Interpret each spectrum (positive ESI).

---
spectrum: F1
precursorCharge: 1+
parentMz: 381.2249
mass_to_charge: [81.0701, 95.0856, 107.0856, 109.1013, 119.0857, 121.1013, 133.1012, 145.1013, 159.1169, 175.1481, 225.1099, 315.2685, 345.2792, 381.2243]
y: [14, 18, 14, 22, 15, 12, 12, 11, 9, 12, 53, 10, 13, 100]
assignment: ["C6H9+", "C7H11+", "C8H11+", "C8H13+", "C9H11+", "C9H13+", null, "C11H13+", "C12H15+", "C13H19+", "C10H18NaO4+", null, null, "precursor"]
ID: Tentative composition C19H34NaO6+. This ion alone may not settle the call. RT 10.5 min.

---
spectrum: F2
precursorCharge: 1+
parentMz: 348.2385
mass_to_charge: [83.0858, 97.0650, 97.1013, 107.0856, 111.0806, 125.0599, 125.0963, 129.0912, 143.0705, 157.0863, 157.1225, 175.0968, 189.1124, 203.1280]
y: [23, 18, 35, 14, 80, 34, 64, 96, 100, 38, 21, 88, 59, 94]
assignment: ["C6H11+", "C6H9O+", "C7H13+", "C8H11+", "C7H11O+", "C7H9O2+", "C8H13O+", "C7H13O2+", "C7H11O3+", "C8H13O3+", "C9H17O2+", "C8H15O4+", "C9H17O4+", "C10H19O4+"]
ID: Ion C17H34NO6+, likely [M+NH4]+ of C17H30O6; structure open. RT 10.2 min.

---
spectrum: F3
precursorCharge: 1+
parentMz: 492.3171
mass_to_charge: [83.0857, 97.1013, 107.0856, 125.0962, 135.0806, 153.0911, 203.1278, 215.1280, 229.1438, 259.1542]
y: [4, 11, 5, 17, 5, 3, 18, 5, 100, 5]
assignment: [null, "C7H13+", "C8H11+", "C8H13O+", "C9H11O+", null, "C10H19O4+", "C11H19O4+", "C12H21O4+", "C13H23O5+"]
ID: Tentative composition C24H46NO9+. RT 10.4 min.

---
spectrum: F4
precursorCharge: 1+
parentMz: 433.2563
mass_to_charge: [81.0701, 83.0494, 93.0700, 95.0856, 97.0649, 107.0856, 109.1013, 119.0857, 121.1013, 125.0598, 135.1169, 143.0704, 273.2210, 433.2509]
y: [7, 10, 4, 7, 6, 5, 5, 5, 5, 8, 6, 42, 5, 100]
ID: Low-mass fragments fit 143.0704 C7H11O3+, 135.1169 C10H15+, 125.0598 C7H9O2+, 121.1013 C9H13+, 119.0857 C9H11+, 109.1013 C8H13+, 107.0856 C8H11+, 97.0649 C6H9O+, 95.0856 C7H11+, 93.0700 C7H9+, 83.0494 C5H7O+, 81.0701 C6H9+. Formula candidates: C23H38NaO6+, score 0.23. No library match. RT 10.8 min.

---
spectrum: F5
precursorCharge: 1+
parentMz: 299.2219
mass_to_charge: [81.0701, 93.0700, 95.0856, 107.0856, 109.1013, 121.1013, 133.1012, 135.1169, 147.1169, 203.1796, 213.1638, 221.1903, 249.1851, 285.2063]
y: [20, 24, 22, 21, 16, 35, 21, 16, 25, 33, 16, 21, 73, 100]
assignment: ["C6H9+", "C7H9+", "C7H11+", "C8H11+", "C8H13+", "C9H13+", null, "C10H15+", "C11H15+", "C15H23+", "C16H21+", "C15H25O+", "C16H25O2+", "C16H29O4+"]
ID: A weak lead: FA 16:2;O2 methyl ester, C17H30O4, [M+H]+. RT 10.5 min.

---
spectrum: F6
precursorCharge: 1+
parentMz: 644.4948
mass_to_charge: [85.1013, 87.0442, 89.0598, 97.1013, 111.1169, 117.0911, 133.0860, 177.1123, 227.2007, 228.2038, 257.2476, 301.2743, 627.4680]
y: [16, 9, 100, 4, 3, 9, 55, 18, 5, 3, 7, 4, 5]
assignment: ["C6H13+", "C4H7O2+", "C4H9O2+", "C7H13+", null, "C6H13O2+", null, "C8H17O4+", "C14H27O2+", null, "C16H33O2+", null, "C32H67O11+"]
ID: Tentatively CCCCCCCCCCCCOCCOCCOCCOCCOCCOCCOCCOCCOCCOCCO or a related isomer (C32H66O11, [M+NH4]+). Class: Organooxygen compounds. RT 10.8 min.
Ranked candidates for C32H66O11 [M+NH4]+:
CCCCCCCCCCCCOCCOCCOCCOCCOCCOCCOCCOCCOCCOCCO 0.66
CC(C)CC(C)CC(CC(C)C)OCCOCCOCCOCCOCCOCCOCCOCCOCCOCCO 0.03
none of these 0.31

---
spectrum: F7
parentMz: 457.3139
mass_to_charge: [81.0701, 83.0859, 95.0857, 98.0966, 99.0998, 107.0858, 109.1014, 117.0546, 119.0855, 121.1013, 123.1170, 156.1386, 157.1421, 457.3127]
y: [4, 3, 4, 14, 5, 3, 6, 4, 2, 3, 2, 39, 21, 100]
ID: The ion is C23H46NaO7+. This ion alone may not settle the call. RT 11.2 min.

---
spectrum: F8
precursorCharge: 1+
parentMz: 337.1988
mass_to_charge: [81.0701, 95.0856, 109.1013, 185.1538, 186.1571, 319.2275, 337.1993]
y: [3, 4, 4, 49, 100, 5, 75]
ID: The ion is C17H30NaO5+. This ion alone may not settle the call. RT 10.3 min.

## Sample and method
Source given for the study: environmental samples
Acquired on: Q Exactive
Preparation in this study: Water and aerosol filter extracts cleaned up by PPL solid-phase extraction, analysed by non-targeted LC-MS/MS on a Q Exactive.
Sample metadata: material: coastal water dissolved organic matter (PPL extract)
Study: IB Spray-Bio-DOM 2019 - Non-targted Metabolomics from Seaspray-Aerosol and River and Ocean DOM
